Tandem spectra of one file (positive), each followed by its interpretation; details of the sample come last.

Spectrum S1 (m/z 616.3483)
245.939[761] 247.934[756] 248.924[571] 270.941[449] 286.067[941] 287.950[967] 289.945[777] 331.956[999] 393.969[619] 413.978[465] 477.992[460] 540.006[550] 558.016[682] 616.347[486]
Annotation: Best ion formula, uncertain: C27H55NO12P+. A better scan would help confirm this. Much of the strong signal is not assigned to this ion. Retention time: 5.4 min.

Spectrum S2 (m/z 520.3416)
86.102[33] 104.112[61] 125.003[72] 155.010[45](C3H8O5P+) 184.076[999](C12H10NO+) 185.082[101] 258.111[34] 348.358[62] 459.242[39] 503.371[33] 517.354[29] 518.292[28] 518.349[27] 520.341[233](C26H51NO7P+ precursor)
Annotation: Tentatively the lipid LPC 18:2 (C26H50NO7P, [M+H]+). (p = 0.56). Retention time: 5.7 min.

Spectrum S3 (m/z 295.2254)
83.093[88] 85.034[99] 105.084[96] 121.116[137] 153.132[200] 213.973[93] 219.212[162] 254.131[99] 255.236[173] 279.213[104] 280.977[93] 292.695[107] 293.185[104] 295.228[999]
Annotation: Best ion formula, uncertain: C18H31O3+. A better scan would help confirm this. Retention time: 5.7 min.

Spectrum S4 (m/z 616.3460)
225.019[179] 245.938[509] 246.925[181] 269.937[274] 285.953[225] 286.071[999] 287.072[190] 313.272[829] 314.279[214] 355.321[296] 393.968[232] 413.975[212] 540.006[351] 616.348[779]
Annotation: Best ion formula, uncertain: C27H55NO12P+. Retention time: 5.5 min.

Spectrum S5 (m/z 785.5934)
135.120[21] 161.136[28] 175.151[31] 195.141[29] 201.166[24] 215.182[32] 247.171[24] 275.202[32] 339.269[31] 357.280[999](C24H37O2+) 358.283[262] 359.286[31] 375.290[122](C24H39O3+) 376.295[35]
Annotation: Composition C48H81O8+; not identified further. Likely class: Steroids and steroid derivatives. A better scan would help confirm this. (p = 0.98). Retention time: 5.2 min.

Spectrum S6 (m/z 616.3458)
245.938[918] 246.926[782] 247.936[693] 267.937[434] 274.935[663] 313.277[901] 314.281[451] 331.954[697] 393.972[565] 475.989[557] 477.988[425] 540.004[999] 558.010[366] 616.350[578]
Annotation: Best ion formula, uncertain: C27H55NO12P+. A better scan would help confirm this. Much of the strong signal is not assigned to this ion. Retention time: 5.5 min.

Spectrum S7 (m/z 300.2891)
83.091[90] 88.080[46] 97.106[41] 107.089[52] 111.113[41] 119.017[68] 133.101[50](C10H13+) 147.121[44] 223.205[42](C15H27O+ (loss of C3H11NO)) 241.219[52] 252.274[65] 264.269[164](C18H34N+ (loss of 2 H2O)) 282.281[999](C18H36NO+ (loss of H2O)) 283.283[277]
Annotation: Ion C18H38NO2+, likely [M+H]+ of C18H37NO2; structure open. (p = 0.90). Retention time: 5.4 min.

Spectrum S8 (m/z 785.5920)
135.121[29] 149.135[23] 161.134[28] 175.150[31] 195.141[28] 201.166[26] 215.180[32] 275.201[27] 339.269[29] 357.280[999](C24H37O2+) 358.284[264] 359.286[32] 375.290[126](C24H39O3+) 376.294[36]
Annotation: Composition C48H81O8+; not identified further. A better scan would help confirm this. (p = 0.98). Retention time: 5.2 min.

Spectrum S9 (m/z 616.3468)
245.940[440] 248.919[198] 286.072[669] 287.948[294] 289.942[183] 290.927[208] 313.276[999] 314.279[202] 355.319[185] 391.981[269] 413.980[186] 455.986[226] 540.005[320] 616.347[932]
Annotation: Best ion formula, uncertain: C27H55NO12P+. Retention time: 5.5 min.

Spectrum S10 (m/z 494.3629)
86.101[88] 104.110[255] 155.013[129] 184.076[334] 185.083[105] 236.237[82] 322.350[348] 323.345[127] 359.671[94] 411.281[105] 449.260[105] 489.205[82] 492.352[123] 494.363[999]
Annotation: Best ion formula, uncertain: C25H53NO6P+. A better scan would help confirm this. Retention time: 5.3 min.

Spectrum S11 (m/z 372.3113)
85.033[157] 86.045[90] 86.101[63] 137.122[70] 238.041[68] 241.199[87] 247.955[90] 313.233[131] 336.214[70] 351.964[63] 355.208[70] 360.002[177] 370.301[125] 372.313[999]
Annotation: Best ion formula, uncertain: C21H42NO4+. A better scan would help confirm this. Retention time: 5.5 min.

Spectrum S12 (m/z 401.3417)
121.106[45] 127.116[179] 135.121[56] 163.155[52] 175.152[61] 201.166[88] 215.182[103] 255.211[46](C19H27+) 365.318[152](C27H41+ (loss of 2 H2O)) 366.326[84] 377.004[52] 383.332[999](C27H43O+ (loss of H2O)) 384.334[193] 401.347[91]
Annotation: Composition C27H45O2+; not identified further. Likely class: Steroids and steroid derivatives. A better scan would help confirm this. (p = 0.97). Retention time: 5.3 min.
Structure candidates, most likely first: 0.09 20,22-dihydroxycholesterol, CC(C)CCC(O)C(C)(O)C1CCC2C3CC=C4CC(O)CCC4(C)C3CCC21C as [M+H-H2O]+; 0.08 alfacalcidol, C=C1C(=CC=C2CCCC3(C)C2CCC3C(C)CCCC(C)C)CC(O)CC1O as [M+H]+; 0.07 7alpha,25-dihydroxycholesterol, CC(CCCC(C)(C)O)C1CCC2C3C(O)C=C4CC(O)CCC4(C)C3CCC12C as [M+H-H2O]+; 0.03 24-oxocholesterol (LMST01010133), CC(C)C(=O)CCC(C)C1CCC2C3CC=C4CC(O)CCC4(C)C3CCC12C as [M+H]+; 0.73 other

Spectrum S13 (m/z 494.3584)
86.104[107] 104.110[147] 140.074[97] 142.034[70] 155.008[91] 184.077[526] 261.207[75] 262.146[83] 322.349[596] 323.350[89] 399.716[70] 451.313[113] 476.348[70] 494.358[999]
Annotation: Best ion formula, uncertain: C25H53NO6P+. A better scan would help confirm this. Retention time: 5.3 min.

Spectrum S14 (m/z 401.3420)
127.115[321] 147.119[100] 163.150[77] 175.150[99] 189.168[92] 201.168[101] 215.179[154](C16H23+) 229.200[96] 255.211[85](C19H27+) 365.317[236] 383.332[999](C27H43O+ (loss of H2O)) 384.337[182] 385.339[103] 401.346[99](C27H45O2+ precursor)
Annotation: Composition C27H45O2+; not identified further. Likely class: Steroids and steroid derivatives. A better scan would help confirm this. (p = 0.97). Retention time: 5.3 min.
Structure candidates, most likely first: 0.09 20,22-dihydroxycholesterol, CC(C)CCC(O)C(C)(O)C1CCC2C3CC=C4CC(O)CCC4(C)C3CCC21C as [M+H-H2O]+; 0.08 alfacalcidol, C=C1C(=CC=C2CCCC3(C)C2CCC3C(C)CCCC(C)C)CC(O)CC1O as [M+H]+; 0.07 7alpha,25-dihydroxycholesterol, CC(CCCC(C)(C)O)C1CCC2C3C(O)C=C4CC(O)CCC4(C)C3CCC12C as [M+H-H2O]+; 0.03 24-oxocholesterol (LMST01010133), CC(C)C(=O)CCC(C)C1CCC2C3CC=C4CC(O)CCC4(C)C3CCC12C as [M+H]+; 0.73 other

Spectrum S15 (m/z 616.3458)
243.028[137] 243.942[155] 245.938[306] 247.934[189] 286.070[999] 313.273[579](C19H37O3+) 393.969[224] 413.976[128] 455.992[177] 540.002[270] 558.027[254] 580.324[162](C27H51NO10P+ (loss of 2 H2O)) 598.333[197](C27H53NO11P+ (loss of H2O)) 616.348[770](C27H55NO12P+ precursor)
Annotation: Ion C27H55NO12P+, likely [M+H]+ of C27H54NO12P; structure open. A better scan would help confirm this. (p = 0.75). Retention time: 5.5 min.
Structure candidates for C27H54NO12P [M+H]+, most likely first: 0.24 CCCCCCCCCCCCCCCC(=O)OCC(O)COP(=O)(O)OCCNCC1(O)OCC(O)C(O)C1O; 0.15 CCCCCCCCCCCCCCCC(=O)OC(CO)COP(=O)(O)OCCNCC1(O)OCC(O)C(O)C1O; 0.61 other

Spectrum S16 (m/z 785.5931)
135.121[21] 161.136[28] 175.151[31] 195.141[26] 201.167[22] 215.182[31] 247.171[20] 275.203[29] 339.270[31] 357.280[999](C24H37O2+) 358.284[256] 359.287[32] 375.290[118](C24H39O3+) 376.293[30]
Annotation: Composition C48H81O8+; not identified further. A better scan would help confirm this. (p = 0.98). Retention time: 5.2 min.

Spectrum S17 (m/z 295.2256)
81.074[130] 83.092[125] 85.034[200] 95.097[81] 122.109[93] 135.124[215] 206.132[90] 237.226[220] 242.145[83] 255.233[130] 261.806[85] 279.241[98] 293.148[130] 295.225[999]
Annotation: Best ion formula, uncertain: C18H31O3+. A better scan would help confirm this. Retention time: 5.6 min.

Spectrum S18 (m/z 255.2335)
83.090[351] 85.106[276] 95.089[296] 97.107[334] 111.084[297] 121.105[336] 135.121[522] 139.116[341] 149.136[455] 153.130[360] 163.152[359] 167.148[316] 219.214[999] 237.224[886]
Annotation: Best ion formula, uncertain: C16H31O2+. Much of the strong signal is not assigned to this ion. Retention time: 5.7 min.

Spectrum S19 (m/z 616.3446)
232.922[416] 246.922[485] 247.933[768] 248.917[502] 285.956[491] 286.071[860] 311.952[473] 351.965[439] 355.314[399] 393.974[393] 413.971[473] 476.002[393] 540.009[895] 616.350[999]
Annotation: Best ion formula, uncertain: C27H55NO12P+. A better scan would help confirm this. Much of the strong signal is not assigned to this ion. Retention time: 5.4 min.

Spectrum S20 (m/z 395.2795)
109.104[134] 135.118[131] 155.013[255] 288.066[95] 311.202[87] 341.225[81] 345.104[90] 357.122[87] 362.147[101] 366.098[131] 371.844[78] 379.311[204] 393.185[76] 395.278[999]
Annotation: Best ion formula, uncertain: C23H39O5+. Retention time: 5.6 min.

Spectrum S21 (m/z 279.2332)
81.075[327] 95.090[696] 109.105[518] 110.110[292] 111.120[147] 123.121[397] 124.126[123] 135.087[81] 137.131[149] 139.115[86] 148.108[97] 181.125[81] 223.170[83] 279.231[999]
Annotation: Best ion formula, uncertain: C18H31O2+. Much of the strong signal is not assigned to this ion. Retention time: 5.6 min.

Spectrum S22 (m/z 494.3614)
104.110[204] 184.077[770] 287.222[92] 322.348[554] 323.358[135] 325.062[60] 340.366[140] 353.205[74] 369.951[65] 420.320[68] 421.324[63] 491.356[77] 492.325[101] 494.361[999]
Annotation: Best ion formula, uncertain: C25H53NO6P+. Retention time: 5.6 min.

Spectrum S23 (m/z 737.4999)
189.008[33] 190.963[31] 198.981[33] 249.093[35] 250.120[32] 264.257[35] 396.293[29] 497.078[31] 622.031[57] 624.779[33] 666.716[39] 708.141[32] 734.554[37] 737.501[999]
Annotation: Composition C36H74NaO13+; not identified further. This ion alone may not settle the call. Retention time: 5.4 min.

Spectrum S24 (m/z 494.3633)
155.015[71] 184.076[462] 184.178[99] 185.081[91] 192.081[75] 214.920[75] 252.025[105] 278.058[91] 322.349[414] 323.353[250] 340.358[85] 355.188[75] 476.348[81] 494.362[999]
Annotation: Best ion formula, uncertain: C25H53NO6P+. A better scan would help confirm this. Retention time: 5.4 min.

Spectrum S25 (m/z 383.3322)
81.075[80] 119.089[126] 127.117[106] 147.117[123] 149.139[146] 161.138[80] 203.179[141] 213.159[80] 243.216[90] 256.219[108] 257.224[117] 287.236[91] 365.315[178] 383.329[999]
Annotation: Composition C27H43O+; not identified further. Retention time: 5.3 min.

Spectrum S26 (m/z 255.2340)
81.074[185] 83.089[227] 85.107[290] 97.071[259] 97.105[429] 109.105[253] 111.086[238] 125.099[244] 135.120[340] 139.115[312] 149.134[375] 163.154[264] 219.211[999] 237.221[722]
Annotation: Composition C16H31O2+; not identified further. Much of the strong signal is not assigned to this ion. Retention time: 5.6 min.

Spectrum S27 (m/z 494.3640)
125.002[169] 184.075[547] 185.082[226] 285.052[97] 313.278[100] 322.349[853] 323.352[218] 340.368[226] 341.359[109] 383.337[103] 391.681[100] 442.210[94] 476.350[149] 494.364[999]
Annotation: Best ion formula, uncertain: C25H53NO6P+. A better scan would help confirm this. Retention time: 5.3 min.

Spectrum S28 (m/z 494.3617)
104.114[42] 155.016[82] 184.076[329] 185.070[42] 198.069[52] 287.682[39] 322.348[424](C22H44N+) 323.356[130] 340.357[62](C22H46NO+) 453.339[49] 471.204[45] 476.350[43](C25H51NO5P+ (loss of H2O)) 478.369[42] 494.362[999](C25H53NO6P+ precursor)
Annotation: Best ion formula, uncertain: C25H53NO6P+. (p = 0.89). Retention time: 5.4 min.
Structure candidates for C25H52NO6P [M+H]+, most likely first: 0.10 CCCCCCCCCCCCCCCCC(COP(=O)([O-])OCC[N+](C)(C)C)OC(C)=O; 0.90 other

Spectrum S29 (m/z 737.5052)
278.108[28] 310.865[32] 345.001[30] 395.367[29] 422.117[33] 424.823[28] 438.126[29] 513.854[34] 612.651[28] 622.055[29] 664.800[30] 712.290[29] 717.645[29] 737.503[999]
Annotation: Composition C36H74NaO13+; not identified further. This ion alone may not settle the call. Retention time: 5.4 min.

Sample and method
Organism or sample type: Homo sapiens
Instrument: impact
Study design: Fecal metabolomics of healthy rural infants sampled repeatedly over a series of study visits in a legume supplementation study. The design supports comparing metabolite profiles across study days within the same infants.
Clinical group: healthy
Material: feces
Extract: ethanol-water (9:1)
Method: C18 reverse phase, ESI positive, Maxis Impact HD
Time: day 6
Project: Malawi Legume Study
MassIVE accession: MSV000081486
